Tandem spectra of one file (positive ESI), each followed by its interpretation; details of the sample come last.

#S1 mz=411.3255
strong (>30%): 411.3254 [C28H43O2+ (precursor)]
medium (5-30%): 393.3144 191.1066 [C12H15O2+] 173.0963 [C12H13O+] 123.1169 [C9H15+] 109.1013 [C8H13+] 97.1016 [C7H13+] 95.0858 [C7H11+] 83.0859 [C6H11+] 81.0703 [C6H9+] 69.0704 [C5H9+] 57.0705 [C4H9+]
weak (<5%): 327.2334 [C22H31O2+ loss of C6H12] 271.1692 [C18H23O2+] 229.1226 [C15H17O2+] 203.1069 [C13H15O2+] 201.1273 [C14H17O+] 189.0908 [C12H13O2+] 177.0908 [C11H13O2+] 163.1481 [C12H19+] 149.1325 [C11H17+] 137.1324 [C10H17+] 135.1167 [C10H15+] 121.1014 [C9H13+] 111.1170 [C8H15+] 107.0856 [C8H11+] 71.0861 [C5H11+] 55.0549 [C4H7+]
Annotation: Tentatively CC(C)C(C)C=CC(C)C1CCC2C3=C(CCC21C)C1(C)CCC(O)CC1=CC3=O or a related isomer (C28H42O2, [M+H]+). Elutes at 1454 s.
Ranked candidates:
- CC(C)C(C)C=CC(C)C1CCC2C3=C(CCC21C)C1(C)CCC(O)CC1=CC3=O as [M+H]+ (0.44)
- Ergosterol peroxide, CC(C)C(C)C=CC(C)C1CCC2C1(C)CCC1C23C=CC2(CC(O)CCC12C)OO3 as [M+H-H2O]+ (0.04)
- not listed (0.52)

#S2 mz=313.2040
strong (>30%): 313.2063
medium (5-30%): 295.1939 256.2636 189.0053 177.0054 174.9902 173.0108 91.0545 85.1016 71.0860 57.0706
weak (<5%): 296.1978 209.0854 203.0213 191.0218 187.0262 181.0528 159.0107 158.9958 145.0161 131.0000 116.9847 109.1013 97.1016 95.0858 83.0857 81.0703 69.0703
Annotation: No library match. Candidate ion formulas, none certain: C16H30N2O2P+, score 0.80. If right, neutral C16H29N2O2P, [M+H]+. If C16H30N2O2P+: assigned ions: 145.0161 C4H6N2O2P+, 131.0000 C3H4N2O2P+, 116.9847 C2H2N2O2P+. Losses from the precursor: H2O to 295.1939. Elutes at 1455 s.

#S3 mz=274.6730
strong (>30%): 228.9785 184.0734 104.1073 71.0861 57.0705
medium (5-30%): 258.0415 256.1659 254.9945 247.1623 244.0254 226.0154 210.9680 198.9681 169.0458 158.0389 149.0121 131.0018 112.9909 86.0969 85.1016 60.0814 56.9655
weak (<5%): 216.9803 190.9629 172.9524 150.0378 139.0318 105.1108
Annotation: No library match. Formula: undetermined. Small ions: 71.0861 C5H11+, 60.0814 C3H10N+, 57.0705 C4H9+. Elutes at 1456 s.

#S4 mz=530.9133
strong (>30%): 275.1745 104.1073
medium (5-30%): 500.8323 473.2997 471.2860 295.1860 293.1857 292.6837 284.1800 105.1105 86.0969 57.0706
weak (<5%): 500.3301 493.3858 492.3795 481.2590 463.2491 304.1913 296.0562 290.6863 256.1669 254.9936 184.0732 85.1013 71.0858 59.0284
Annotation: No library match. Formula: undetermined. Small ions: 104.1073 C5H14NO+, 86.0969 C5H12N+, 57.0706 C4H9+. Possible markers: 104.1073 (choline). Elutes at 1456 s.

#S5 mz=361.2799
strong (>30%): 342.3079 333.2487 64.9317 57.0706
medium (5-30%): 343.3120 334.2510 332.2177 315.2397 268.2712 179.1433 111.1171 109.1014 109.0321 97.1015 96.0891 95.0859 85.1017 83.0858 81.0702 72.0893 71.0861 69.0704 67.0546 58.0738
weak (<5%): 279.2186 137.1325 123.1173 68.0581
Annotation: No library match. Formula: undetermined. Losses from the precursor: C2H4 to 333.2487. Small ions: 111.1171 C8H15+, 109.1014 C8H13+, 97.1015 C7H13+, 95.0859 C7H11+, 85.1017 C6H13+, 83.0858 C6H11+, 81.0702 C6H9+, 71.0861 C5H11+, 69.0704 C5H9+, 67.0546 C5H7+, 57.0706 C4H9+. Elutes at 1456 s.

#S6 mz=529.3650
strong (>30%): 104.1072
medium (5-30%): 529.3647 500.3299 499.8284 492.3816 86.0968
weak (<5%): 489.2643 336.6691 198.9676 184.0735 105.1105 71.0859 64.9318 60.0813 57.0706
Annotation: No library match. Formula: undetermined. Small ions: 104.1072 C5H14NO+, 86.0968 C5H12N+. Possible markers: 104.1072 (choline). Elutes at 1456 s.

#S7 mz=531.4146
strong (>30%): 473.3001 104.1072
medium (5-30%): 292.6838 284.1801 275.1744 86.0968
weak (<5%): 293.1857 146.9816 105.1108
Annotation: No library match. Formula: undetermined. Small ions: 104.1072 C5H14NO+, 86.0968 C5H12N+. Possible markers: 104.1072 (choline). Elutes at 1457 s.

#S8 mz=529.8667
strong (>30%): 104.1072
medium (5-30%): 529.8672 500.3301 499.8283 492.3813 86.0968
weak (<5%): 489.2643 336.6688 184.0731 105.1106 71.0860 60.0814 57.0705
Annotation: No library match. Formula: undetermined. Small ions: 104.1072 C5H14NO+, 86.0968 C5H12N+. Possible markers: 104.1072 (choline). Elutes at 1457 s.

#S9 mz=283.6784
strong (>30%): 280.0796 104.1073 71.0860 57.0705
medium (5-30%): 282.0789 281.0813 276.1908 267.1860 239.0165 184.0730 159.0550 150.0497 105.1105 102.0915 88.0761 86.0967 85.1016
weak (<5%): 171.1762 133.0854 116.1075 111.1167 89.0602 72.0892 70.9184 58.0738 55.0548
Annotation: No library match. Formula: undetermined. Small ions: 71.0860 C5H11+, 57.0705 C4H9+. Elutes at 1458 s.

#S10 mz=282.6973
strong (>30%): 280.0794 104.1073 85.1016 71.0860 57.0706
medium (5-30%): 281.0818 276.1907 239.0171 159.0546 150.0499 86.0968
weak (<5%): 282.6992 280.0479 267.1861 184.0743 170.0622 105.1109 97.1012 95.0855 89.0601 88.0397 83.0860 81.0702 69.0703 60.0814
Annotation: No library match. Formula: undetermined. Small ions: 71.0860 C5H11+, 57.0706 C4H9+. Elutes at 1458 s.

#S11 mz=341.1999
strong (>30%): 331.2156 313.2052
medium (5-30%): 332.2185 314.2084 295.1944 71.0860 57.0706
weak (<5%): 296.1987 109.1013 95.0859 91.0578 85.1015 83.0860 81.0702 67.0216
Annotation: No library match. Formula: undetermined. Losses from the precursor: CO to 313.2052, CH2O2 to 295.1944. Small ions: 71.0860 C5H11+. Elutes at 1460 s.

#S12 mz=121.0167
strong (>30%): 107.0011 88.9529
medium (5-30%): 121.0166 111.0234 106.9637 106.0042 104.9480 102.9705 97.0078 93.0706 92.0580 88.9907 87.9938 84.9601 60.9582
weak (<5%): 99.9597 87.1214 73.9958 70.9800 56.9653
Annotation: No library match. Formula: undetermined. Losses from the precursor: CH4O to 88.9907. Elutes at 1460 s.

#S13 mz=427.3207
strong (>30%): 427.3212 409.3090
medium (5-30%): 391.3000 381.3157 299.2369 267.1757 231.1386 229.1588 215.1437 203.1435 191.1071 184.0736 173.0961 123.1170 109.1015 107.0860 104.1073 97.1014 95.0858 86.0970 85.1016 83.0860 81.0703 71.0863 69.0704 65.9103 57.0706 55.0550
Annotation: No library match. Formula: undetermined. Losses from the precursor: 2 H2O to 391.3000, CH2O2 to 381.3157. Small ions: 123.1170 C9H15+, 109.1015 C8H13+, 107.0860 C8H11+, 104.1073 C5H14NO+, 97.1014 C7H13+, 95.0858 C7H11+, 86.0970 C5H12N+, 85.1016 C6H13+, 83.0860 C6H11+, 81.0703 C6H9+, 71.0863 C5H11+, 69.0704 C5H9+, 57.0706 C4H9+. Possible markers: 104.1073 (choline). Elutes at 1461 s.

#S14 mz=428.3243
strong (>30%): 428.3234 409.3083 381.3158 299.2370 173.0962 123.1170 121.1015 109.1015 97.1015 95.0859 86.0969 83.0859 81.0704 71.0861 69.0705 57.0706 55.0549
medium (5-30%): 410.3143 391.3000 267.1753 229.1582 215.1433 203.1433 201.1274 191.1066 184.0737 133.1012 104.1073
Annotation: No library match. Candidate ion formulas, none certain: C24H43N3NaO2+, score 0.11. Losses from the precursor: H2O to 410.3143. Small ions: 133.1012 C10H13+, 123.1170 C9H15+, 121.1015 C9H13+, 109.1015 C8H13+, 104.1073 C5H14NO+, 97.1015 C7H13+, 95.0859 C7H11+, 86.0969 C5H12N+, 83.0859 C6H11+, 81.0704 C6H9+, 71.0861 C5H11+, 69.0705 C5H9+, 57.0706 C4H9+, 55.0549 C4H7+. Possible markers: 104.1073 (choline). Elutes at 1462 s.

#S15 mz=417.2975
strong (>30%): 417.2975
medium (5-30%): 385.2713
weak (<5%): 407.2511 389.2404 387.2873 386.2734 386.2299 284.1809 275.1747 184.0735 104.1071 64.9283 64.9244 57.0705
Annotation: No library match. Formula: undetermined. Losses from the precursor: CH4O to 385.2713. Elutes at 1463 s.

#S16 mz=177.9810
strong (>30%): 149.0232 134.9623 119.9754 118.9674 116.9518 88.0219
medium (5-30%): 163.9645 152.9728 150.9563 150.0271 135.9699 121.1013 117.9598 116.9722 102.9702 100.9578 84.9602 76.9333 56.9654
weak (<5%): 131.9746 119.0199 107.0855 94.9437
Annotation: Reads as inorganic or metal-containing ion. Elutes at 1463 s.

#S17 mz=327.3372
strong (>30%): 313.2046 310.3105 [C20H40NO+ loss of NH3]
medium (5-30%): 314.2099 313.2397 311.3146 295.1939 293.2843 275.2740 139.1117 [C9H15O+] 135.1168 [C10H15+] 123.1169 [C9H15+] 114.0913 [C6H12NO+] 111.1169 [C8H15+] 109.1010 [C8H13+] 100.0760 [C5H10NO+] 97.1014 [C7H13+] 95.0857 [C7H11+] 93.0703 [C7H9+] 89.0602 85.1018 [C6H13+] 84.9602 83.0859 [C6H11+] 81.0701 [C6H9+] 71.0861 [C5H11+] 69.0704 [C5H9+] 67.0547 [C5H7+] 62.0607 [C2H8NO+] 57.0704 [C4H9+]
Annotation: Tentative composition C20H43N2O+. Elutes at 1464 s.

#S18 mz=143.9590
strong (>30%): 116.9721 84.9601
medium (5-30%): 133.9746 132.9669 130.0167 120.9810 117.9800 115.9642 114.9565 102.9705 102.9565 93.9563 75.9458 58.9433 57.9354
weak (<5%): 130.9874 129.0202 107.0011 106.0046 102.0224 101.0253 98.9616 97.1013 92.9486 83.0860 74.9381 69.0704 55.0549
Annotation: Reads as inorganic or metal-containing ion. Elutes at 1465 s.

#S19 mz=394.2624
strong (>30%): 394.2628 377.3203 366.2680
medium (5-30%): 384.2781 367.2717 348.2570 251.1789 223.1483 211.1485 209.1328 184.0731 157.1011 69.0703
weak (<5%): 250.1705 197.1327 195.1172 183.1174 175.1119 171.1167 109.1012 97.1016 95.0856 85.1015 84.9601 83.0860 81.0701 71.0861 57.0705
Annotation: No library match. Formula: undetermined. Losses from the precursor: CO to 366.2680, CH2O2 to 348.2570. Small ions: 157.1011 C12H13+, 69.0703 C5H9+. Elutes at 1465 s.

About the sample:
Organism: Pavona decussata
Mass spectrometer: ThermoTM Q-ExactiveTM mass spectrometer
Preparation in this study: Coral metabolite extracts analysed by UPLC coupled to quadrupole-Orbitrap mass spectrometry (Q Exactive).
Run details: material: coral
Title: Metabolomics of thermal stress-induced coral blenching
